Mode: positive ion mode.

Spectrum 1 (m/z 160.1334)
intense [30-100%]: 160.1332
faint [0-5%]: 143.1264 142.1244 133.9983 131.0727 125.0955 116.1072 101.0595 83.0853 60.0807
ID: The ion is C8H18NO2+.

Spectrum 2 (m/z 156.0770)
intense [30-100%]: 156.0765 [C6H10N3O2+ precursor] 110.0712 [C5H8N3+ histidine immonium]
moderate [5-30%]: 139.0752 116.0703 [C5H10NO2+ (loss of CN2)] 113.1075 95.0602 [C5H7N2+ (loss of CH3NO2)] 81.0448 [C4H5N2+ (piece *Cc1c[nH]cn1)] 60.0566
faint [0-5%]: 147.1011 123.1149 121.0482 93.0445 [C5H5N2+ (loss of CH5NO2)] 83.0601 74.0964
ID: [M+H]+ of C6H9N3O2, probably histidine, NC(Cc1c[nH]cn1)C(=O)O. Class: Carboxylic acids and derivatives. Confidence 0.87.
Candidates for C6H9N3O2 [M+H]+, with the chance of each: histidine, NC(Cc1c[nH]cn1)C(=O)O, p=0.87 | not listed, p=0.13

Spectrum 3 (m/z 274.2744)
intense [30-100%]: 274.2744 [C16H36NO2+ precursor]
moderate [5-30%]: 256.2639 [C16H34NO+ (loss of H2O)] 157.0600
faint [0-5%]: 196.1119 116.0703 106.0866 [C4H12NO2+ (loss of C12H24)] 102.0911 [C5H12NO+ (loss of C11H24O)] 81.0698 [C6H9+ (loss of C10H27NO2)]
ID: The ion is C16H36NO2+. Confidence 0.98.
Candidates, with the chance of each: Palmitic acid, CCCCCCCCCCCCCCCC(=O)O as [M+NH4]+, p=0.30 | Lauryldiethanolamine, CCCCCCCCCCCCN(CCO)CCO as [M+H]+, p=0.12 | not listed, p=0.58

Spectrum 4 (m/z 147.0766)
intense [30-100%]: 147.0764 [C5H11N2O3+ precursor] 133.9600 130.0498 [C5H8NO3+ (loss of NH3)] 105.9539 84.0443 [C4H6NO+ (loss of CH5NO2)] 72.0808 [C4H10N+ (loss of CHNO3)]
moderate [5-30%]: 123.9645 113.1072 102.1280 101.0714 [C4H9N2O+ (loss of CH2O2)] 87.0445 [C4H7O2+ (loss of CH4N2O)] 64.9272
ID: [M+H]+ of C5H10N2O3, probably Glutamine, NC(=O)CCC(N)C(=O)O. Class: Carboxylic acids and derivatives. Confidence 0.84.
Candidates for C5H10N2O3 [M+H]+, with the chance of each: Glutamine, NC(=O)CCC(N)C(=O)O, p=0.84 | not listed, p=0.16

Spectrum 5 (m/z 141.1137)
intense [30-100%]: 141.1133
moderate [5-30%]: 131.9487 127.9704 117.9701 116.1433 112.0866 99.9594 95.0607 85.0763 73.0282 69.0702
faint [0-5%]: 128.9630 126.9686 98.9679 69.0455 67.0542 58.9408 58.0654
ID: Best ion formula, uncertain: C6H13N4+.

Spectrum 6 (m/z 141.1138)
intense [30-100%]: 141.1134 [C6H13N4+ precursor]
moderate [5-30%]: 112.0868 [C5H10N3+ (loss of CH3N)] 98.0710 [C4H8N3+ (loss of C2H5N)] 97.0395 85.0765 [C4H9N2+ (loss of C2H4N2)] 81.0448 [C4H5N2+ (loss of C2H8N2)] 80.0365 [C4H4N2+•] 74.0963 [C4H12N+ (loss of C2HN3)] 73.0282 54.0338 [C3H4N+ (loss of C3H9N3)]
faint [0-5%]: 127.1115 124.0759 110.1043 88.1119 87.0920 [C4H11N2+ (loss of C2H2N2)] 82.0529 72.0806 [C4H10N+ (loss of C2H3N3)] 69.0699
ID: Tentatively Methenamine, C1N2CN3CN1CN(C2)C3 (C6H12N4, [M+H]+). Confidence 0.58.
Candidates for C6H12N4 [M+H]+, with the chance of each: Methenamine, C1N2CN3CN1CN(C2)C3, p=0.58 | 1,3,5,7-tetrazatricyclo[5.1.1.13,5]decane, C1N2CN1CN1CN(C1)C2, p=0.28 | 1,3,5-triazatricyclo[3.3.1.03,7]nonan-7-amine, NC12CN3CN(CN1C3)C2, p=0.04 | not listed, p=0.10

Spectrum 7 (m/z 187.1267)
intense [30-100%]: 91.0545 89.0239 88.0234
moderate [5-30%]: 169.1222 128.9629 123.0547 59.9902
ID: No formula scored well. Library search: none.

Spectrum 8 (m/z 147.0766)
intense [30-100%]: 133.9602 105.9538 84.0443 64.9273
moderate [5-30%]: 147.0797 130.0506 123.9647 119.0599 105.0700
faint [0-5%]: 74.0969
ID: The ion is C5H11N2O3+. Some main peaks are unassigned, so the spectrum may be mixed.

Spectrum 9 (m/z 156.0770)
intense [30-100%]: 156.0766 [C6H10N3O2+ precursor] 110.0713 [C5H8N3+ histidine immonium]
moderate [5-30%]: 95.0603 [C5H7N2+ (loss of CH3NO2)] 73.0393 [C2H5N2O+ (loss of C4H5NO)]
faint [0-5%]: 93.0445 83.0600
ID: [M+H]+ of C6H9N3O2, probably histidine, NC(Cc1c[nH]cn1)C(=O)O. Class: Carboxylic acids and derivatives. Confidence 0.90.
Candidates for C6H9N3O2 [M+H]+, with the chance of each: histidine, NC(Cc1c[nH]cn1)C(=O)O, p=0.90 | not listed, p=0.10

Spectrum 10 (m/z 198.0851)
intense [30-100%]: 198.0853 [C6H13N3NaO3+ precursor] 181.0585 [C6H10N2NaO3+ (loss of NH3)] 155.0794 [C5H12N2NaO2+ (loss of HNCO)] 154.1337 153.0630 [C5H10N2NaO2+ (loss of CH3NO)] 95.0606 [C5H7N2+ (loss of CH6NNaO3)]
moderate [5-30%]: 138.0523 [C5H9NNaO2+ (loss of CH4N2O)] 123.0802 56.0497 [C3H6N+ (loss of C3H7N2NaO3)]
ID: [M+Na]+ of C6H13N3O3, probably Citrulline, NC(=O)NCCCC(N)C(=O)O. Confidence 0.84.
Candidates for C6H13N3O3 [M+Na]+, with the chance of each: Citrulline, NC(=O)NCCCC(N)C(=O)O, p=0.84 | not listed, p=0.16

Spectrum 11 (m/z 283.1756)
intense [30-100%]: 133.0856 [C6H13O3+ (piece *CCOCCOCCO)] 89.0597 [C4H9O2+ (piece *CCOCCO)]
moderate [5-30%]: 177.1121 [C8H17O4+ (piece *CCOCCOCCOCCO)]
faint [0-5%]: 113.9650 60.0574
ID: [M+H]+ of C12H26O7, probably Hexaethylene glycol, OCCOCCOCCOCCOCCOCCO. Class: Organooxygen compounds. Confidence 0.83.
Candidates for C12H26O7 [M+H]+, with the chance of each: Hexaethylene glycol, OCCOCCOCCOCCOCCOCCO, p=0.83 | not listed, p=0.17

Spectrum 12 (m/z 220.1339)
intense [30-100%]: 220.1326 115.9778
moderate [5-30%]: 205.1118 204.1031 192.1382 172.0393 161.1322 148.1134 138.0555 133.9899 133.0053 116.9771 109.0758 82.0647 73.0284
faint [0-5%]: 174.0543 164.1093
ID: Mass differences fit CO to 192.1382. Fragments with one fitting formula: 161.1322 C12H17+, 138.0555 C7H8NO2+, 82.0647 C5H8N+, 73.0284 C3H5O2+. No formula scored well. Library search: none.

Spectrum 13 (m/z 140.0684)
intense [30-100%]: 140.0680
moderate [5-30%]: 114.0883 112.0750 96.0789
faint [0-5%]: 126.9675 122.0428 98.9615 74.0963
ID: C5H11NNaO2+; most likely C5H11NO2 as [M+Na]+. No structure assigned.

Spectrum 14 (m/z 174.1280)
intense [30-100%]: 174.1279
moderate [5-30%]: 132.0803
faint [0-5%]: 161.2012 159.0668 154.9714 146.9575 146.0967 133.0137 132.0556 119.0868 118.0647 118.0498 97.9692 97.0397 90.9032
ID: C12H16N+; most likely C12H15N as [M+H]+. No structure assigned.

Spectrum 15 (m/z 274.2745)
intense [30-100%]: 274.2741 [C16H36NO2+ precursor]
moderate [5-30%]: 69.0698 [C5H9+]
faint [0-5%]: 256.2633 [C16H34NO+ (loss of H2O)] 256.1671 228.0396 211.0158 209.0416 196.1116 187.0132 154.9857 114.0659 106.0859 [C4H12NO2+ (loss of C12H24)] 88.0763 [C4H10NO+ (loss of C12H26O)] 85.0294 82.0480 70.0643 [C4H8N+] 60.0806 [C3H10N+] 59.0619
ID: The ion is C16H36NO2+. Class: Fatty Acyls. Confidence 0.99.
Candidates for C16H32O2 [M+NH4]+, with the chance of each: Palmitic acid, CCCCCCCCCCCCCCCC(=O)O, p=0.30 | not listed, p=0.70

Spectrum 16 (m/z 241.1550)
intense [30-100%]: 241.1546 [C12H21N2O3+ precursor]
moderate [5-30%]: 113.1069 [C6H13N2+ (loss of C6H8O3)] 103.0387 [C4H7O3+ (loss of C8H14N2)] 85.0897
faint [0-5%]: 181.1336 [C10H17N2O+ (loss of C2H4O2)] 152.9899 125.1071 [C7H13N2+ (loss of C5H8O3)] 74.0976
ID: Best ion formula, uncertain: C12H21N2O3+. Confidence 0.74.

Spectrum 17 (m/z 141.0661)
intense [30-100%]: 141.0659 [C6H9N2O2+ precursor]
moderate [5-30%]: 112.0870 95.0605 [C5H7N2+ (loss of CH2O2)] 73.0283 [C3H5O2+ (loss of C3H4N2)]
faint [0-5%]: 131.9490 124.0753 120.0554 117.9697 96.0687 85.0768 [C4H9N2+ (loss of C2O2)] 71.0494 [C4H7O+ (loss of C2H2N2O)] 66.0423
ID: Tentatively Methylimidazoleacetic acid, Cn1cnc(CC(=O)O)c1 (C6H8N2O2, [M+H]+). Class: Azoles. Confidence 0.61.
Candidates for C6H8N2O2 [M+H]+, with the chance of each: Methylimidazoleacetic acid, Cn1cnc(CC(=O)O)c1, p=0.61 | (1-methylimidazol-4-yl)methyl formate, Cn1cnc(COC=O)c1, p=0.04 | not listed, p=0.35

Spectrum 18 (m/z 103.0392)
intense [30-100%]: 103.0390 [C4H7O3+ precursor] 85.0284 [C4H5O2+ (loss of H2O)]
moderate [5-30%]: 75.0263 57.0333 [C3H5O+ (loss of CH2O2)]
faint [0-5%]: 90.0551 77.0384 60.0766
ID: Best ion formula, uncertain: C4H7O3+. The call may need more than this one scan. Confidence 0.84.
Candidates for C4H6O3 [M+H]+, with the chance of each: Acetoacetic acid, CC(=O)CC(=O)O, p=0.19 | Succinic acid semialdehyde, O=CCCC(=O)O, p=0.07 | not listed, p=0.74

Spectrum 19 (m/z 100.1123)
intense [30-100%]: 100.1121 [C6H14N+ precursor]
moderate [5-30%]: 97.0760 83.0855 [C6H11+ (loss of NH3)] 81.0452 58.0651 [C3H8N+ (loss of C3H6)] 55.0541 [C4H7+ (loss of C2H7N)]
faint [0-5%]: 98.0714 88.1127 56.0496 [C3H6N+ (loss of C3H8)] 54.0337
ID: Best ion formula, uncertain: C6H14N+. The call may need more than this one scan. Confidence 0.84.

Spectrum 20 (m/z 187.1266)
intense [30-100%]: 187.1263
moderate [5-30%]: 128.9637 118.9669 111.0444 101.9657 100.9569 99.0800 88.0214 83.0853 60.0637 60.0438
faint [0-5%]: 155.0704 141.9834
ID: Fragments with one fitting formula: 83.0853 C6H11+. No formula scored well. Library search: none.

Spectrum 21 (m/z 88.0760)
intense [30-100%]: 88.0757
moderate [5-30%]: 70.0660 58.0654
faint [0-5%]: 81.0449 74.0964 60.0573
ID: Mass differences fit H2O to 70.0660, CH2O to 58.0654. Fragments with one fitting formula: 58.0654 C3H8N+. No formula scored well. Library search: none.

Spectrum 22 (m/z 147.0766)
intense [30-100%]: 130.0498 [C5H8NO3+ (loss of NH3)] 105.9535 101.0708 [C4H9N2O+ (loss of CH2O2)] 84.0444 [C4H6NO+ (loss of CH5NO2)]
moderate [5-30%]: 147.0762 [C5H11N2O3+ precursor] 133.9599 113.1075 72.0806 [C4H10N+ (loss of CHNO3)] 64.9273
faint [0-5%]: 102.0910
ID: [M+H]+ of C5H10N2O3, probably Glutamine, NC(=O)CCC(N)C(=O)O. Class: Carboxylic acids and derivatives. Confidence 0.71.
Candidates for C5H10N2O3 [M+H]+, with the chance of each: Glutamine, NC(=O)CCC(N)C(=O)O, p=0.71 | [(1R)-1,4-diamino-4-oxobutyl] formate, NC(=O)CCC(N)OC=O, p=0.04 | 4-amino-4-formamidobutanoic acid, NC(CCC(=O)O)NC=O, p=0.03 | not listed, p=0.22

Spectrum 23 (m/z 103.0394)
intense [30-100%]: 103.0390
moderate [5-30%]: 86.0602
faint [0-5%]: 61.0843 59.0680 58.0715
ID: Best ion formula, uncertain: C4H7O3+.

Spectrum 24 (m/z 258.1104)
intense [30-100%]: 258.1093 [C13H17NNaO3+ precursor] 112.0997 104.1069 [C5H14NO+ (loss of C8H3NaO2)] 58.0653 [C3H8N+]
moderate [5-30%]: 230.0354 183.0772 [C11H12NaO+ (loss of C2H5NO2)] 177.0080 152.0043 111.9849 98.0240 [C4H4NO2+ (loss of C9H13NaO)] 85.1014 [C6H13+ (loss of C7H4NNaO3)] 84.0680 70.0653 [C4H8N+ (loss of C9H9NaO3)]
ID: Best ion formula, uncertain: C13H17NNaO3+. Confidence 0.59.

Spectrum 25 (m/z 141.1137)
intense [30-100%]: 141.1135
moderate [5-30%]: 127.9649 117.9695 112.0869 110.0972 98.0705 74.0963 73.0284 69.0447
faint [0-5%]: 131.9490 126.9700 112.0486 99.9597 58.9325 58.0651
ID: The ion is C6H13N4+.
